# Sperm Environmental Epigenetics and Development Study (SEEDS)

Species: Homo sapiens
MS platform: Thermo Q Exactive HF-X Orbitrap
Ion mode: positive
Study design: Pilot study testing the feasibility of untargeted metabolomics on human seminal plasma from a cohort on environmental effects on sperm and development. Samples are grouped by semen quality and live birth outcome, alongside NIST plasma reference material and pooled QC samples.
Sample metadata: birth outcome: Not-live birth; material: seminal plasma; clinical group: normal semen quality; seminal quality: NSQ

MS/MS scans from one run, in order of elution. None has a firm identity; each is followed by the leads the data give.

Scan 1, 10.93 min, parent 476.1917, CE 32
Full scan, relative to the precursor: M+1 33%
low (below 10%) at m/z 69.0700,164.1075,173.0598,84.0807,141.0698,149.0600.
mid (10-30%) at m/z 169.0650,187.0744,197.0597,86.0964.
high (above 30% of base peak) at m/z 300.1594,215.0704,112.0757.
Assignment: C24H30NO9+; most likely C24H29NO9 as [M+H]+. No structure assigned.
Fragment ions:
  69.0700: C5H9+
  84.0807: C5H10N+
  86.0964: C5H12N+
  112.0757: C6H10NO+
  141.0698: C11H9+
  149.0600: C9H9O2+
  164.1075: C10H14NO+
  169.0650: C12H9O+
  173.0598: C11H9O2+
  197.0597: C13H9O2+
  215.0704: C13H11O3+
  300.1594: C18H22NO3+

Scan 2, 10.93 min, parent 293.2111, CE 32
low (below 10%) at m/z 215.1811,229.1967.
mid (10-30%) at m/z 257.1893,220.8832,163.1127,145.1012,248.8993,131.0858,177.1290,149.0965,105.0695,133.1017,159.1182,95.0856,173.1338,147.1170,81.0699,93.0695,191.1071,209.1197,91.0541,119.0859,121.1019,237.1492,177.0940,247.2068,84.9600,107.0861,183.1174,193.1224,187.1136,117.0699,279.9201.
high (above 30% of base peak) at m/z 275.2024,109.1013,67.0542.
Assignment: Fragments with one fitting formula: 149.0965 C10H13O+, 147.1170 C11H15+, 145.1012 C11H13+, 133.1017 C10H13+, 131.0858 C10H11+, 121.1019 C9H13+, 119.0859 C9H11+, 117.0699 C9H9+, 109.1013 C8H13+, 107.0861 C8H11+, 105.0695 C8H9+, 95.0856 C7H11+, 93.0695 C7H9+, 91.0541 C7H7+, 81.0699 C6H9+, 67.0542 C5H7+. The spectrum may be mixed.

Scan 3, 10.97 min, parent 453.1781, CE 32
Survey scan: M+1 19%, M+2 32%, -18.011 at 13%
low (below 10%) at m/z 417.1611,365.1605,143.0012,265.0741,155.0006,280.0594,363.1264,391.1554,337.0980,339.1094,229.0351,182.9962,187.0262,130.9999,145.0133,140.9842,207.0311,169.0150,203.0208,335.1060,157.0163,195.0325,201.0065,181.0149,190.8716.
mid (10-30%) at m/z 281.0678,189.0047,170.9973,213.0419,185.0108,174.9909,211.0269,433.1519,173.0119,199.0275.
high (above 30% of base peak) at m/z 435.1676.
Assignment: Mass differences fit H2O to 435.1676. Fragments with one fitting formula: 145.0133 C5H5O5+.

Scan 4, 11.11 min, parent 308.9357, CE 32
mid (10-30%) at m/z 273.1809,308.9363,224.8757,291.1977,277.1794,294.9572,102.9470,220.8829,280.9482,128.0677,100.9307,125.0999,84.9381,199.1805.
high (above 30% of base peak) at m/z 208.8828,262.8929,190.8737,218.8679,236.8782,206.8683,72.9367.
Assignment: Likely inorganic or metal-containing ion. The spectrum may be mixed.

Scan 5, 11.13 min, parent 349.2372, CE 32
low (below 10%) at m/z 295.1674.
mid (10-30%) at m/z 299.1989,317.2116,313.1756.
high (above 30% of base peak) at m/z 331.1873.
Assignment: Composition C21H33O4+; not identified further. This scan alone may not settle the call. The spectrum may be mixed.

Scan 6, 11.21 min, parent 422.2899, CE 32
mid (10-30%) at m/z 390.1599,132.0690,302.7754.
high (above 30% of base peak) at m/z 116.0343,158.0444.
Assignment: Tentative composition C24H40NO5+. The spectrum may be mixed.
Fragment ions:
  116.0343: C4H6NO3+
  158.0444: C6H8NO4+

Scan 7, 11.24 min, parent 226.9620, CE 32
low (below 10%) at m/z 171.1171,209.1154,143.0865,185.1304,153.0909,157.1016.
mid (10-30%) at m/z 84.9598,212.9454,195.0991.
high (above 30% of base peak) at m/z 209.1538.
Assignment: No confident match or formula. The spectrum may be mixed.

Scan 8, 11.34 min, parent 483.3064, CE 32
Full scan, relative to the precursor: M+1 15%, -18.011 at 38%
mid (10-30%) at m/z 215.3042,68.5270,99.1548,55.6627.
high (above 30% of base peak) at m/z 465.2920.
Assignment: Tentative composition C25H43N2O7+. This ion alone may not settle the call.

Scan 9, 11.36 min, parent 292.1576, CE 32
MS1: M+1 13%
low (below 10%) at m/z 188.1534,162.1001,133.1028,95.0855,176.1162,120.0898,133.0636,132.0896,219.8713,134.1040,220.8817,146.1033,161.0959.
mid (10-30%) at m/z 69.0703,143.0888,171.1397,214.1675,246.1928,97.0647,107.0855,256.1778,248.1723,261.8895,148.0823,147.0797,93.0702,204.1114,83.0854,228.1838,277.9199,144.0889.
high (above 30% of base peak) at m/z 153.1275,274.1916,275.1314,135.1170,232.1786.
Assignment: Tentative composition C13H26NO4S+.
Fragment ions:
  69.0703: C5H9+
  83.0854: C6H11+
  93.0702: C7H9+
  95.0855: C7H11+
  97.0647: C6H9O+
  107.0855: C8H11+
  135.1170: C10H15+
  143.0888: C8H15S+
  147.0797: C10H11O+
  153.1275: C10H17O+
  161.0959: C11H13O+
  275.1314: C13H23O4S+

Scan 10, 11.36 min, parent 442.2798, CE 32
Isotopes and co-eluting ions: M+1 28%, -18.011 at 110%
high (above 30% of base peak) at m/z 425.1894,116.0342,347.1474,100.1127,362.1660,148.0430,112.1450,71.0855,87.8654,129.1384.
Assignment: Tentative composition C23H40NO7+. This scan alone may not settle the call. Some main peaks are unassigned, so the spectrum may be mixed.

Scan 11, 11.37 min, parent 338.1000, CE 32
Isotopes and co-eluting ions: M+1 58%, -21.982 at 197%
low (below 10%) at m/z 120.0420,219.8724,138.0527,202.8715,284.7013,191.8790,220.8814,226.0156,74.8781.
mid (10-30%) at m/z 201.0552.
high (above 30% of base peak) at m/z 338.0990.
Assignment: No confident match or formula.

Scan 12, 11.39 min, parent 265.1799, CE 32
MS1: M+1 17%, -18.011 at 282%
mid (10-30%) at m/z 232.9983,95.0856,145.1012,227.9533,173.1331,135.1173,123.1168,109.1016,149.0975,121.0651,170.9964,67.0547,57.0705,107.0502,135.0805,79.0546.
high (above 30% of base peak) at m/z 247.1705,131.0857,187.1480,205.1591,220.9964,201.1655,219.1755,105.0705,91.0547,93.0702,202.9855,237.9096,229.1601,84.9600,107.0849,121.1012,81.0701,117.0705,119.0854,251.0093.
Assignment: Mass differences fit H2O to 247.1705, 2 H2O to 229.1601, CH2O2 to 219.1755, C2H4O2 to 205.1591. Fragments with one fitting formula: 173.1331 C13H17+, 145.1012 C11H13+, 135.1173 C10H15+, 135.0805 C9H11O+, 131.0857 C10H11+, 123.1168 C9H15+, 121.1012 C9H13+, 121.0651 C8H9O+, 119.0854 C9H11+, 117.0705 C9H9+, 109.1016 C8H13+, 105.0705 C8H9+, 95.0856 C7H11+, 93.0702 C7H9+, 91.0547 C7H7+, 81.0701 C6H9+, 79.0546 C6H7+, 67.0547 C5H7+, 57.0705 C4H9+. Commonly read as 91.0547 (benzyl or tropylium), though other structures fit.

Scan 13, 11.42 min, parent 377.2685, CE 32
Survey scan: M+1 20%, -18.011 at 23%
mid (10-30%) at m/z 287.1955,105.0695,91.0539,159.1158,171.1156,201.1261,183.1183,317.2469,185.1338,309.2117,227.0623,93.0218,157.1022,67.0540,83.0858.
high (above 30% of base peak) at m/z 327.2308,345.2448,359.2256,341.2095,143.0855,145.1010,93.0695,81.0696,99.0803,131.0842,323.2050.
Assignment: Tentative composition C23H37O4+. The call may need more than this one scan.

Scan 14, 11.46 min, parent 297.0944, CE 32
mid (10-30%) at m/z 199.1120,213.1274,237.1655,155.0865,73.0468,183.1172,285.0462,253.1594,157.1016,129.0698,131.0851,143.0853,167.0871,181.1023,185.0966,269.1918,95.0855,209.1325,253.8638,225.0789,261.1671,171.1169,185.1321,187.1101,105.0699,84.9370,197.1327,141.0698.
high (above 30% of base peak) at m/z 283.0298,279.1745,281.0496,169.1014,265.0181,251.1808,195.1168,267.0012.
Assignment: Tentative composition C12H18NaO7+. The call may need more than this one scan. The spectrum may be mixed.

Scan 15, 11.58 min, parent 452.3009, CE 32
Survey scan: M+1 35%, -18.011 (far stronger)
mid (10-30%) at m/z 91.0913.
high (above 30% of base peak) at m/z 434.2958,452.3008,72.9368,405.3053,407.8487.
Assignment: Composition C25H42NO6+; not identified further. This scan alone may not settle the call. Some main peaks are unassigned, so the spectrum may be mixed.

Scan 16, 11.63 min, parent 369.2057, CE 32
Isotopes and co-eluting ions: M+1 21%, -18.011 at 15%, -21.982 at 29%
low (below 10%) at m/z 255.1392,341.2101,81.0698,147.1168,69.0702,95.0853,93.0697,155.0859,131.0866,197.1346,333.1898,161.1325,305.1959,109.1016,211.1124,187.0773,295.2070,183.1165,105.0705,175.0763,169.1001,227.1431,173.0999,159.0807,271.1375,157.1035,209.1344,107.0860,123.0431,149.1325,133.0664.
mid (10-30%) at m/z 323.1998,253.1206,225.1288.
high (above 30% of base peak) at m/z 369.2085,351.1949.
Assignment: Mass differences fit H2O to 351.1949, CO to 341.2101, CH2O2 to 323.1998. Fragments with one fitting formula: 161.1325 C12H17+, 155.0859 C12H11+, 149.1325 C11H17+, 147.1168 C11H15+, 109.1016 C8H13+, 107.0860 C8H11+, 105.0705 C8H9+, 95.0853 C7H11+, 93.0697 C7H9+, 81.0698 C6H9+, 69.0702 C5H9+.
